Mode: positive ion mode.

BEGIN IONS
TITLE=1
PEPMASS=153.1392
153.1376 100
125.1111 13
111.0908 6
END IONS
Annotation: Best ion formula, uncertain: C9H17N2+. A better scan would help confirm this. Retention time: 12.5 min.

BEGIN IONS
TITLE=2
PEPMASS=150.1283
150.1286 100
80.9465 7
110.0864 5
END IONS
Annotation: Best ion formula, uncertain: C10H16N+. A better scan would help confirm this. Retention time: 12.6 min.

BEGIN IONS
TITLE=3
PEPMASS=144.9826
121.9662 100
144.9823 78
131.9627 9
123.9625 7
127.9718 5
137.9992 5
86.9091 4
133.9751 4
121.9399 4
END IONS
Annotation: Likely inorganic or metal-containing ion. (p = 0.80). Retention time: 12.6 min.

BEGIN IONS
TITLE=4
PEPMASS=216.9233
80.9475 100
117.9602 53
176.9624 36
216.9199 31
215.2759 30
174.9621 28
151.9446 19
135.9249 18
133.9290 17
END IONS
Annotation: Likely inorganic or metal-containing ion. A better scan would help confirm this. (p = 0.78). Retention time: 12.6 min.

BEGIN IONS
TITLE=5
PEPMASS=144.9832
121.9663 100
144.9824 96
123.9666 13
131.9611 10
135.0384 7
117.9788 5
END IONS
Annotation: Likely inorganic or metal-containing ion. (p = 0.80). Retention time: 12.6 min.

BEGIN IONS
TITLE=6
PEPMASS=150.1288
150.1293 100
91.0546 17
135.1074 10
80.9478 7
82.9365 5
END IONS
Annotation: Best ion formula, uncertain: C10H16N+. Retention time: 12.8 min.

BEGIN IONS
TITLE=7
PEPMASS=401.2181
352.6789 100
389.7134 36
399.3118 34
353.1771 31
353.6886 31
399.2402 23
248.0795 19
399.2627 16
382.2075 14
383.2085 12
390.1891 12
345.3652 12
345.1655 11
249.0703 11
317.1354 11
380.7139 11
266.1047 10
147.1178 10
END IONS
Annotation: Precursor loses H2O to 383.2085. Retention time: 13.0 min.

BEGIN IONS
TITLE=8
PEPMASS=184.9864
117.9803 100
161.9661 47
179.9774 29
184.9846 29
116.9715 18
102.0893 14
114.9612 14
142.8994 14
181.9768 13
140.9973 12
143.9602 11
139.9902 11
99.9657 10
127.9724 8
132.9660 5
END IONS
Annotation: Likely inorganic or metal-containing ion. (p = 0.80). Retention time: 13.0 min.

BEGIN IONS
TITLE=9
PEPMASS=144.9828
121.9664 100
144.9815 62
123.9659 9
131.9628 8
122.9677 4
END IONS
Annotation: Likely inorganic or metal-containing ion. (p = 0.80). Retention time: 13.2 min.

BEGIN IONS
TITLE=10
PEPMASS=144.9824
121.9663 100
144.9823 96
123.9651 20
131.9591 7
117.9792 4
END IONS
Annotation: Likely inorganic or metal-containing ion. (p = 0.80). Retention time: 13.2 min.

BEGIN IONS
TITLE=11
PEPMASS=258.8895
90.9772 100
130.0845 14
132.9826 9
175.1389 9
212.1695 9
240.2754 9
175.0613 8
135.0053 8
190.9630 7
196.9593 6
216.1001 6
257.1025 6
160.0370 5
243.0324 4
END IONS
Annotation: Likely inorganic or metal-containing ion. A better scan would help confirm this. (p = 0.77). Retention time: 13.2 min.

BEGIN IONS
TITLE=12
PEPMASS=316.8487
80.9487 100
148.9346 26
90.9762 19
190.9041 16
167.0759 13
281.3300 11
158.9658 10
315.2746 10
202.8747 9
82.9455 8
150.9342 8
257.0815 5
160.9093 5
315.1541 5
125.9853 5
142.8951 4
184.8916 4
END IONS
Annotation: Likely inorganic or metal-containing ion. (p = 0.80). Retention time: 13.2 min.

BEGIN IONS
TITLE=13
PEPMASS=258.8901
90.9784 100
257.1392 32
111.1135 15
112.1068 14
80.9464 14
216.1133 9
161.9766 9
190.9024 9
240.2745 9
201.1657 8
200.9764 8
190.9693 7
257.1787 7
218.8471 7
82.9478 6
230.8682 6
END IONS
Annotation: Likely inorganic or metal-containing ion. A better scan would help confirm this. (p = 0.75). Retention time: 13.3 min.

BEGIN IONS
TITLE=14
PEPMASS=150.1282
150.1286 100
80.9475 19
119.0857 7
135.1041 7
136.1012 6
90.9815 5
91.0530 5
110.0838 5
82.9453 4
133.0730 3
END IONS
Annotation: Composition C10H16N+; not identified further. Retention time: 13.3 min.

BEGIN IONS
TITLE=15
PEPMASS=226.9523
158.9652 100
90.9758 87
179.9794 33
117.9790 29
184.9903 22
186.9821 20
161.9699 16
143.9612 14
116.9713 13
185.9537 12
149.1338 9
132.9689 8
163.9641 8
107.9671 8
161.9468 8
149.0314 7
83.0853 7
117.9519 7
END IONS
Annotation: Likely inorganic or metal-containing ion. A better scan would help confirm this. (p = 0.78). Retention time: 13.4 min.

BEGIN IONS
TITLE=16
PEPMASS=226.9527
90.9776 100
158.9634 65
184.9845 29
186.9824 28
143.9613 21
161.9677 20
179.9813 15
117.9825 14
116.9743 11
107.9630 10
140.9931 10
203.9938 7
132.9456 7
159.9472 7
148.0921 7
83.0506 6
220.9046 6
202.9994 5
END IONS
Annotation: Likely inorganic or metal-containing ion. A better scan would help confirm this. (p = 0.78). Retention time: 13.4 min.

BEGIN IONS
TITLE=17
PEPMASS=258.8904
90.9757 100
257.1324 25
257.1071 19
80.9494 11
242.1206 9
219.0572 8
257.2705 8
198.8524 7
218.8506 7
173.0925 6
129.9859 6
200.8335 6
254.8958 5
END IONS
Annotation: Likely inorganic or metal-containing ion. A better scan would help confirm this. (p = 0.78). Retention time: 13.5 min.

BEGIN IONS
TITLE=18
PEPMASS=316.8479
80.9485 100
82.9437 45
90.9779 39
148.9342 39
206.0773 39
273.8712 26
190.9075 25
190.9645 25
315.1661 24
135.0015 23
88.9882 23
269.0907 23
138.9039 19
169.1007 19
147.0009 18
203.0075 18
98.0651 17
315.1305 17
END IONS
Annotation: Likely inorganic or metal-containing ion. A better scan would help confirm this. (p = 0.78). Retention time: 13.6 min.

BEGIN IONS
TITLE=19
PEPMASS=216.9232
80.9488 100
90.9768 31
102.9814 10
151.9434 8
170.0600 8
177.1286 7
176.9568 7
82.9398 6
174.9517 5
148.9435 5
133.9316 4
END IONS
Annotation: Likely salt cluster ion: C2H2O4ClNa4+. A better scan would help confirm this. (p = 0.95). Retention time: 13.6 min.

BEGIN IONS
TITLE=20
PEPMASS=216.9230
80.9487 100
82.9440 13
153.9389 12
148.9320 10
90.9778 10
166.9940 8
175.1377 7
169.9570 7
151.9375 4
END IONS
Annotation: Likely salt cluster ion: C2H2O4ClNa4+. (p = 0.97). Retention time: 13.7 min.

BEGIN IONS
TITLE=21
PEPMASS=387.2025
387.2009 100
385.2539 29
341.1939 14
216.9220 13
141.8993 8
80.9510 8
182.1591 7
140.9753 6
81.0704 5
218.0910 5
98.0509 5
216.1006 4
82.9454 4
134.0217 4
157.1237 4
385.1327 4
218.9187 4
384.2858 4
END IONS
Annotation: Unassigned. Retention time: 13.7 min.

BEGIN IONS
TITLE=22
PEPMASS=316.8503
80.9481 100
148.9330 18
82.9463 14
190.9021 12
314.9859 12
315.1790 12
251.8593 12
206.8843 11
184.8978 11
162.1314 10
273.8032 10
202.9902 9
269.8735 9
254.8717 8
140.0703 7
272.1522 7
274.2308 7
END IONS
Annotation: Likely inorganic or metal-containing ion. A better scan would help confirm this. (p = 0.52). Retention time: 13.8 min.

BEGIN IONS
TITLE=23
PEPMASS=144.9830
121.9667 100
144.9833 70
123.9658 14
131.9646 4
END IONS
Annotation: Likely inorganic or metal-containing ion. (p = 0.80). Retention time: 13.8 min.

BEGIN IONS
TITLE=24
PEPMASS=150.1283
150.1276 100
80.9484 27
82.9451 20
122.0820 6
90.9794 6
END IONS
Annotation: Best ion formula, uncertain: C10H16N+. A better scan would help confirm this. Retention time: 13.8 min.

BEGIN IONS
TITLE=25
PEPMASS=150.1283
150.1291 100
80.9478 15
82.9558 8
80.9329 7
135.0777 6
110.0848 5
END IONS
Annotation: Best ion formula, uncertain: C10H16N+. A better scan would help confirm this. Retention time: 13.9 min.

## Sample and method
Organism: Mus musculus
Instrument: Bruker impact HD (Q-TOF)
Material: serum
Time: embryonic day 17.5
Data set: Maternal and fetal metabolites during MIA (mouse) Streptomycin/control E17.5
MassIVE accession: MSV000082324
